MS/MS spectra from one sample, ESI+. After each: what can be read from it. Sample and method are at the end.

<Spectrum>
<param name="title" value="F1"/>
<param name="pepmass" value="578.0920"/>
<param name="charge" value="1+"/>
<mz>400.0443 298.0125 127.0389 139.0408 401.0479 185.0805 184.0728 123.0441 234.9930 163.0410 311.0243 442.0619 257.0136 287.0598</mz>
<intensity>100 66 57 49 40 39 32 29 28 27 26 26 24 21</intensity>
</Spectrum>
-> Candidate ion formulas, none certain: C28H20NO13+ 0.26. It comes off at 104 s.

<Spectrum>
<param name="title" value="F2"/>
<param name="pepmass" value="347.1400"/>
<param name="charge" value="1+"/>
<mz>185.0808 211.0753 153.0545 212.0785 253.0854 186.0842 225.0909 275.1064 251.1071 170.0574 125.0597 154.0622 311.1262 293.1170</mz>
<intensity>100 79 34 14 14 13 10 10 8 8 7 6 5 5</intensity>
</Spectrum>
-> Candidate ion formulas, none certain: C19H24O4P+ 0.54. If right, neutral C19H23O4P, [M+H]+. It comes off at 106 s.

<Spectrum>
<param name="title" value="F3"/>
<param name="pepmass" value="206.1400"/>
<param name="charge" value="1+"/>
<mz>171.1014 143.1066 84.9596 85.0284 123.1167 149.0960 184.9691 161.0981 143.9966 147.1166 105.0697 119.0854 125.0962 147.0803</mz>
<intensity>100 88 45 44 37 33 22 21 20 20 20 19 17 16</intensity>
<ann>"C9H15O3+ (H2O + NH3 lost)" "C8H15O2+ (CH5NO2 lost)" "" "C4H5O2+ (C5H15NO2 lost)" "" "" "" "" "" "" "C8H9+ (CH11NO4 lost)" "" "" ""</ann>
</Spectrum>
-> C9H20NO4+; most likely C9H16O4 as [M+NH4]+. No structure assigned. Confidence 0.85. It comes off at 107 s.

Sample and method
Source: Homo sapiens
Instrument: Q Exactive
Preparation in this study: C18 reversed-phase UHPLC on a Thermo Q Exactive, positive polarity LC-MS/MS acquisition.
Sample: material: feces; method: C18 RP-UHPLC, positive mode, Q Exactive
Data set: ONR HumanStudy
